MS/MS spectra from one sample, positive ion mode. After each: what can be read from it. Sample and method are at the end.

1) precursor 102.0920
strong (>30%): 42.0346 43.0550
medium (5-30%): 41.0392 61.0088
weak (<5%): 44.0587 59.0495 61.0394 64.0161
Best ion formula, uncertain: C5H12NO+. Elutes at 16.6 min.

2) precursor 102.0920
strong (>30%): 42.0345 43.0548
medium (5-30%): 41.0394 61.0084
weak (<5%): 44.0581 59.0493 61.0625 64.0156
Best ion formula, uncertain: C5H12NO+. Elutes at 17.1 min.

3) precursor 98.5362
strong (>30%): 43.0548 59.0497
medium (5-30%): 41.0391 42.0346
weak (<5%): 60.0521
Formula: undetermined. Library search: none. Elutes at 17.2 min.

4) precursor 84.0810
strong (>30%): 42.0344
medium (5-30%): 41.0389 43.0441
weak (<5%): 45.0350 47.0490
Neutral losses: C3H6 to 42.0344. Likely formula C5H9N ([M+H]+, ion C5H10N+). Likely class: Organonitrogen compounds. Elutes at 17.4 min.
Chance of each structure for C5H9N [M+H]+: Isovaleronitrile, CC(C)CC#N (0.20); other (0.80)

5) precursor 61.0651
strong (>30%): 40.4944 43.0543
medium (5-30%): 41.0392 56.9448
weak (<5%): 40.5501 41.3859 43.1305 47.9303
Neutral losses: H2O to 43.0543. Best ion formula, uncertain: C3H9O+. This scan alone may not settle the call. Elutes at 17.5 min.
Chance of each structure for C3H8O [M+H]+: Methoxyethane, CCOC (0.26); propan-2-ol, CC(C)O (0.07); 1-propanol, CCCO (0.03); other (0.64)

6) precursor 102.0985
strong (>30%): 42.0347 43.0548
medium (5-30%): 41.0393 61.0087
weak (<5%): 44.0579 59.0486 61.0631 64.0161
Formula: undetermined. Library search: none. Elutes at 17.7 min.

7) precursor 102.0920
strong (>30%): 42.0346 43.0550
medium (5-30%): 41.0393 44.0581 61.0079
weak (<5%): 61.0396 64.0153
Best ion formula, uncertain: C5H12NO+. Elutes at 17.8 min.

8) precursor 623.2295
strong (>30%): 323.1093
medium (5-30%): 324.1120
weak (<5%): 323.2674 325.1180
Candidate ion formulas, none certain: C28H40NaO14+ (score 0.28, explains 89%). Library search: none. Elutes at 19.7 min.

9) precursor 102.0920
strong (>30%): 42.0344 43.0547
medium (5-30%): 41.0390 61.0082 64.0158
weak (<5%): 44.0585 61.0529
Best ion formula, uncertain: C5H12NO+. Elutes at 27.2 min.

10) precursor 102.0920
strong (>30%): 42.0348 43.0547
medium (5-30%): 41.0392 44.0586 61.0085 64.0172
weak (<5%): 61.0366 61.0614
Best ion formula, uncertain: C5H12NO+. Elutes at 27.9 min.

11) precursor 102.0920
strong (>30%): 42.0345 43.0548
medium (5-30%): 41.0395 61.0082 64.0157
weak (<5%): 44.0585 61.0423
Best ion formula, uncertain: C5H12NO+. Elutes at 28.9 min.

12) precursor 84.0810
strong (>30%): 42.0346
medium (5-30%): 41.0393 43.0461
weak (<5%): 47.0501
Neutral losses: C3H6 to 42.0346. Likely formula C5H9N ([M+H]+, ion C5H10N+). Likely class: Organonitrogen compounds. Elutes at 29.3 min.
Chance of each structure for C5H9N [M+H]+: Isovaleronitrile, CC(C)CC#N (0.15); other (0.85)

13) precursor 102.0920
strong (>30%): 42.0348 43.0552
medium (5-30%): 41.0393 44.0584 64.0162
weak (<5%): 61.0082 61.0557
Best ion formula, uncertain: C5H12NO+. Elutes at 29.6 min.

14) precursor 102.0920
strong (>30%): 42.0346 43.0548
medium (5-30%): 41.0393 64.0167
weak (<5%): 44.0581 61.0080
Best ion formula, uncertain: C5H12NO+. Elutes at 30.1 min.

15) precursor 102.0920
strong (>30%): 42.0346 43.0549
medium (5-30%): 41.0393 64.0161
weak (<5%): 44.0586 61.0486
Best ion formula, uncertain: C5H12NO+. Elutes at 30.8 min.

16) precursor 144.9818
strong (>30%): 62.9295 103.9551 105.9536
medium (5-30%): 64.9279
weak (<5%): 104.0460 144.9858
Reads as inorganic or metal-containing ion. Elutes at 37.8 min.

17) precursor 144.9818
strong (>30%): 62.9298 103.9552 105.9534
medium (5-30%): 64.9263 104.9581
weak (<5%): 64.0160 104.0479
Reads as inorganic or metal-containing ion. Elutes at 39.4 min.

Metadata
Organism: Fraxinus excelsior
MS platform: 6520 Q-TOF LC/MS (Agilent)
Extract: 80% methanol
Material: leaf
Genotype: tree genotype E
Health: low susceptibility to ash dieback (tolerant)
Data set: MetaboLights MTBLS372 - GNPS Metabolomic profiling of Fraxinus excelsior genotypes tolerant or susceptible to ash dieback disease reveals changes in iridoid glycosides
Keywords: Fraxinus excelsior
MassIVE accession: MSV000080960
